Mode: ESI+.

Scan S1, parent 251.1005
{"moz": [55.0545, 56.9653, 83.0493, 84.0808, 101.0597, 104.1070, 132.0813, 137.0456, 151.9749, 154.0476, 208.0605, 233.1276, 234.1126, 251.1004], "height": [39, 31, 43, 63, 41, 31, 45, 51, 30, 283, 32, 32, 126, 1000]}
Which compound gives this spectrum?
Ion formula probably C10H16N2NaO4+. This scan alone may not settle the call. Estimated probability 0.70. Eluted at 0.6 min.
Fragment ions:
251.1004 precursor
154.0476 C5H9NNaO3+ loss of C5H7NO
132.0813 C9H10N+
104.1070 C5H14NO+
101.0597 C5H9O2+
84.0808 C5H10N+
83.0493 C5H7O+
55.0545 C4H7+

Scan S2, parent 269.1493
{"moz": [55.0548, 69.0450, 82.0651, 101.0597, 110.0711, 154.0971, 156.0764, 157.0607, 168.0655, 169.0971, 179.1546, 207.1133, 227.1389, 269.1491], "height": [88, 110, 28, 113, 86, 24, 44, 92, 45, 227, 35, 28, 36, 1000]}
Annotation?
Ion formula probably C13H21N2O4+. This ion alone may not settle the call. Estimated probability 0.86. Eluted at 0.6 min.
Fragment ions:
269.1491 precursor
227.1389 C11H19N2O3+ loss of C2H2O
207.1133 C11H15N2O2+ loss of C2H6O2
179.1546 C11H19N2+ loss of C2H2O4
169.0971 C8H13N2O2+
168.0655 C8H10NO3+
157.0607 C6H9N2O3+
101.0597 C5H9O2+
82.0651 C5H8N+
69.0450 C3H5N2+
55.0548 C4H7+

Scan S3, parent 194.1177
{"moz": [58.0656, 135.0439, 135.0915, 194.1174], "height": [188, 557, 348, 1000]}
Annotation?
Tentatively (4-carboxyphenyl)methyl-trimethylazanium, C[N+](C)(C)Cc1ccc(C(=O)O)cc1 (C11H16NO2, [M]+). Estimated probability 0.54. Eluted at 0.6 min.
Fragment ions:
194.1174 precursor
135.0439 C8H7O2+ loss of C3H9N
58.0656 C3H8N+
Ranked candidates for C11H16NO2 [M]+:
(4-carboxyphenyl)methyl-trimethylazanium, C[N+](C)(C)Cc1ccc(C(=O)O)cc1 54%
(3-carboxyphenyl)methyl-trimethylazanium, C[N+](C)(C)Cc1cccc(C(=O)O)c1 6%
not listed 40%

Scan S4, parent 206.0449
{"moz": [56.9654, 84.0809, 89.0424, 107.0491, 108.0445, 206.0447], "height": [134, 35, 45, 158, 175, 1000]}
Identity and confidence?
Ion formula probably C10H8NO4+. This scan alone may not settle the call. Estimated probability 0.88. Eluted at 0.6 min.
Fragment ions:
206.0447 precursor
108.0445 C6H6NO+ loss of C4H2O3
107.0491 C7H7O+ loss of C3HNO3

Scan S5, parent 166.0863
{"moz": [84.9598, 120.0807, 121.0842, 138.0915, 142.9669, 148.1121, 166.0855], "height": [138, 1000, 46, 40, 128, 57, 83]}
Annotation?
[M+H]+ of C9H11NO2, probably Phenylalanine, NC(Cc1ccccc1)C(=O)O. Class: Carboxylic acids and derivatives. Estimated probability 0.89. Eluted at 0.6 min.
Fragment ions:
166.0855 precursor
138.0915 C8H12NO+ loss of CO
120.0807 C8H10N+ phenylalanine immonium
Ranked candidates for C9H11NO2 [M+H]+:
Phenylalanine, NC(Cc1ccccc1)C(=O)O 89%
not listed 11%

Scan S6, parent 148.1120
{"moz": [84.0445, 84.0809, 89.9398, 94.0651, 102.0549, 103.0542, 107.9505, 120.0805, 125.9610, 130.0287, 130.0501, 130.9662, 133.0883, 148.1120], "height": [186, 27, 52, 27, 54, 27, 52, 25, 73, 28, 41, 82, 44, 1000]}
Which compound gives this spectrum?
Composition C10H14N+; not identified further. This ion alone may not settle the call. Eluted at 0.7 min.

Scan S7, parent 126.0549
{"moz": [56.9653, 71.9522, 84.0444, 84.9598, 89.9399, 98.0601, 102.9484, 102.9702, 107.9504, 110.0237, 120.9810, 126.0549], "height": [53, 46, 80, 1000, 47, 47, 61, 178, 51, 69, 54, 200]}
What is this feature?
Composition C6H8NO2+; not identified further. This scan alone may not settle the call. Some main peaks are unassigned, so the spectrum may be mixed. Eluted at 0.7 min.

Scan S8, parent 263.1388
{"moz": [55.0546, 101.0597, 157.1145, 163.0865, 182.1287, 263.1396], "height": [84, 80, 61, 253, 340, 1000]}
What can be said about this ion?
Composition C14H19N2O3+; not identified further. This scan alone may not settle the call. Estimated probability 0.92. Eluted at 0.7 min.
Fragment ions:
263.1396 precursor
163.0865 C9H11N2O+
101.0597 C5H9O2+
55.0546 C4H7+

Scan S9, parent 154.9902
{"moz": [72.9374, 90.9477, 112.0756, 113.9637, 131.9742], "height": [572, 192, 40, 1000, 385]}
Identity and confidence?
Likely inorganic or metal-containing ion. Estimated probability 0.80. Eluted at 0.7 min.

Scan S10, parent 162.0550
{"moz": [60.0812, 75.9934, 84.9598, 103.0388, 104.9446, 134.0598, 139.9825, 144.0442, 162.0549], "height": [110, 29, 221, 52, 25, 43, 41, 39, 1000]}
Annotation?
Composition C9H8NO2+; not identified further. Eluted at 0.7 min.

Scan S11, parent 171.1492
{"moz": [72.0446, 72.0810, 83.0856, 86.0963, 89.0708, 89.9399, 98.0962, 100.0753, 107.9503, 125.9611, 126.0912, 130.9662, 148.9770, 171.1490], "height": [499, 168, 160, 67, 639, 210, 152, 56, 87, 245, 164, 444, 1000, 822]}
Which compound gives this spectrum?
Ion formula probably C9H19N2O+. Eluted at 0.7 min.

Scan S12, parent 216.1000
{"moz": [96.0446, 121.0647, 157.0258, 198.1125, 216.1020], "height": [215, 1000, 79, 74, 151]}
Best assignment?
C13H14NO2+; most likely C13H13NO2 as [M+H]+. No structure assigned. Estimated probability 0.86. Eluted at 0.7 min.
Fragment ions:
216.1020 precursor
121.0647 C8H9O+ loss of C5H5NO
96.0446 C5H6NO+

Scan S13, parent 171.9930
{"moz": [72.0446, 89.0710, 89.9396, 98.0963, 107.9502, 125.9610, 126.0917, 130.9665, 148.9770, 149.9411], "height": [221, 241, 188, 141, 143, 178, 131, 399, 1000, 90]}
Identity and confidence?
Likely inorganic or metal-containing ion. Estimated probability 0.80. Eluted at 0.7 min.

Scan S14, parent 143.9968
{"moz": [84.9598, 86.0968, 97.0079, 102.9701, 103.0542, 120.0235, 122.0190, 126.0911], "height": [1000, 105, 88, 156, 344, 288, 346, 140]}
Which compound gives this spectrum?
Likely inorganic or metal-containing ion. This scan alone may not settle the call. Estimated probability 0.78. Eluted at 0.7 min.

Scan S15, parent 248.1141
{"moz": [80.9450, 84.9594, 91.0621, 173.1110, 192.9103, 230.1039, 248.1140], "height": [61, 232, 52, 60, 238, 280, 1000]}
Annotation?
Ion formula probably C11H14N5O2+. This scan alone may not settle the call. Eluted at 0.7 min.

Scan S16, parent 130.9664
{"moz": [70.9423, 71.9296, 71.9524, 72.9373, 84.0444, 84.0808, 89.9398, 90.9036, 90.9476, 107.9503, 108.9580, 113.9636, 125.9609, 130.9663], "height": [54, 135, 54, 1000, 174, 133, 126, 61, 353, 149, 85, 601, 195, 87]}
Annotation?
Likely inorganic or metal-containing ion. Estimated probability 0.80. Eluted at 0.8 min.

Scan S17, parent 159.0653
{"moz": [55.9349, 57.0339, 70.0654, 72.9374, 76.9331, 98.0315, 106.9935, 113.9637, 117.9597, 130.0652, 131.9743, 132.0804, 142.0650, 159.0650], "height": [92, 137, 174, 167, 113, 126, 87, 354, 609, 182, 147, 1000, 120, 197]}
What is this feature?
By mass alone: 57.0339 C3H5O+. Eluted at 0.9 min.

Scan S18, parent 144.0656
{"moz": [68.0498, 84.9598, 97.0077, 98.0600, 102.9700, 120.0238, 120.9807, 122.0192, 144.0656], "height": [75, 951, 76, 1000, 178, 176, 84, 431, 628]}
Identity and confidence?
Ion formula probably C6H10NO3+. The call may need more than this one scan. Eluted at 1.0 min.

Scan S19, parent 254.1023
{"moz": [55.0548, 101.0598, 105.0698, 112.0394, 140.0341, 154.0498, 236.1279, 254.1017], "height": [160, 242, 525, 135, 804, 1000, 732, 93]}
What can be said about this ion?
C12H16NO5+; most likely C12H15NO5 as [M+H]+. No structure assigned. Estimated probability 0.81. Eluted at 1.0 min.
Fragment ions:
254.1017 precursor
154.0498 C7H8NO3+
140.0341 C6H6NO3+
112.0394 C5H6NO2+
105.0698 C8H9+
101.0598 C5H9O2+
55.0548 C4H7+

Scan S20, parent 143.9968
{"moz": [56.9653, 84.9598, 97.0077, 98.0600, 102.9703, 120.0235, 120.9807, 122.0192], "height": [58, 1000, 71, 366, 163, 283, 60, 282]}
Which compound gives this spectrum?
Likely inorganic or metal-containing ion. This scan alone may not settle the call. Estimated probability 0.78. Eluted at 1.1 min.

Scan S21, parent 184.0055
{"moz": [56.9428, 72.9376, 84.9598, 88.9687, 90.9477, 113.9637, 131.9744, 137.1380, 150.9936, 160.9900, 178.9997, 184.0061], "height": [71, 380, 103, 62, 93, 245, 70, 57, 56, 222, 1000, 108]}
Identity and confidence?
Likely inorganic or metal-containing ion. Estimated probability 0.80. Eluted at 1.1 min.

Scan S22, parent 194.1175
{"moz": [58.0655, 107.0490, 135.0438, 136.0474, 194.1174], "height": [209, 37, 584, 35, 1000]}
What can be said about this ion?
Tentatively (4-carboxyphenyl)methyl-trimethylazanium, C[N+](C)(C)Cc1ccc(C(=O)O)cc1 (C11H16NO2, [M]+). Estimated probability 0.58. Eluted at 1.1 min.
Fragment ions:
194.1174 precursor
135.0438 C8H7O2+ loss of C3H9N
107.0490 C7H7O+ loss of C4H9NO
58.0655 C3H8N+
Ranked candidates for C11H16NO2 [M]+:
(4-carboxyphenyl)methyl-trimethylazanium, C[N+](C)(C)Cc1ccc(C(=O)O)cc1 58%
(3-carboxyphenyl)methyl-trimethylazanium, C[N+](C)(C)Cc1cccc(C(=O)O)c1 6%
not listed 36%

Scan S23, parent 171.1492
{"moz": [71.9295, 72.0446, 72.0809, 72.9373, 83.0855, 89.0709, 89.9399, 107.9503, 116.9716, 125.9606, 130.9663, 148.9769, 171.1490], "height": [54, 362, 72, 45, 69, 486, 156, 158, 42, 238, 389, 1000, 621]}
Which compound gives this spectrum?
Ion formula probably C9H19N2O+. Some main peaks are unassigned, so the spectrum may be mixed. Eluted at 1.1 min.

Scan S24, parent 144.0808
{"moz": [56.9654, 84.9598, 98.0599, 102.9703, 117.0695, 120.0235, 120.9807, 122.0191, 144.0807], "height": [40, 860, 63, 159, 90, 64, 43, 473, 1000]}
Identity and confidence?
Likely inorganic or metal-containing ion. This scan alone may not settle the call. Estimated probability 0.78. Eluted at 1.2 min.

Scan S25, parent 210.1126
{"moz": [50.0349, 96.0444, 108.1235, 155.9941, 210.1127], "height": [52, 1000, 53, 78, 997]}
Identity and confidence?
C11H16NO3+; most likely C11H15NO3 as [M+H]+. No structure assigned. Estimated probability 0.89. Eluted at 1.2 min.
Fragment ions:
210.1127 precursor
96.0444 C5H6NO+

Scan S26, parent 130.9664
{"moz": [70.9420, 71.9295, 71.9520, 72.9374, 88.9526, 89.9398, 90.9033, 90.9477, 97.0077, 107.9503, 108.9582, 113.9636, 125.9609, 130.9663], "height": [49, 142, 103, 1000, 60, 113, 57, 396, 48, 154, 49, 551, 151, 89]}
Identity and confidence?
Likely inorganic or metal-containing ion. Estimated probability 0.80. Eluted at 1.3 min.

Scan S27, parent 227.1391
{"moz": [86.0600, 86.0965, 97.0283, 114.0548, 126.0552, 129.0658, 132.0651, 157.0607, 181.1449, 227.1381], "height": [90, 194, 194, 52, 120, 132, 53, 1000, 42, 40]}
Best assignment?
Tentatively pentobarbital, CCCC(C)C1(CC)C(=O)NC(=O)NC1=O (C11H18N2O3, [M+H]+). Estimated probability 0.62. Eluted at 1.4 min.
Fragment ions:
227.1381 precursor
157.0607 C6H9N2O3+ loss of C5H10
132.0651 C5H10NO3+ loss of C6H9N
129.0658 C5H9N2O2+ loss of C6H10O
126.0552 C6H8NO2+
114.0548 C5H8NO2+
97.0283 C5H5O2+
86.0965 C5H12N+
86.0600 C4H8NO+
Ranked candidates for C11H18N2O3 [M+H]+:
pentobarbital, CCCC(C)C1(CC)C(=O)NC(=O)NC1=O 62%
Amobarbital, CCC1(CCC(C)C)C(=O)N=C(O)NC1=O 14%
5-ethyl-5-pentan-3-yl-1,3-diazinane-2,4,6-trione, CCC(CC)C1(CC)C(=O)NC(=O)NC1=O 8%
not listed 16%

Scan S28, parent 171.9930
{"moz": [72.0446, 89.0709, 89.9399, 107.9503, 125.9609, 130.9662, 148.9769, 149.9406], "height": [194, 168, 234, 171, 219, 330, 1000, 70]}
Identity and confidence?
Likely inorganic or metal-containing ion. Estimated probability 0.80. Eluted at 1.4 min.

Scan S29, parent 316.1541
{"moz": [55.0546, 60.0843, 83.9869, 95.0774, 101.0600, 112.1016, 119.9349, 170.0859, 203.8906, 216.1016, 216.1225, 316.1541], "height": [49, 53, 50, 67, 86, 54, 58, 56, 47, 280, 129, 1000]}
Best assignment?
C18H22NO4+; most likely C18H21NO4 as [M+H]+. No structure assigned. Estimated probability 0.75. Eluted at 1.4 min.
Fragment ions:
316.1541 precursor
216.1225 C10H18NO4+
216.1016 C13H14NO2+
101.0600 C5H9O2+
55.0546 C4H7+

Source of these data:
Source: Rattus
Acquired on: Q Exactive
Preparation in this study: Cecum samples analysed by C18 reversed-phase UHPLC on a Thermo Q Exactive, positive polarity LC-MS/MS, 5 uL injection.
Material: cecum
Method: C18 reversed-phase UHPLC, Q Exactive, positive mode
Title: SEED - Rat Cecum
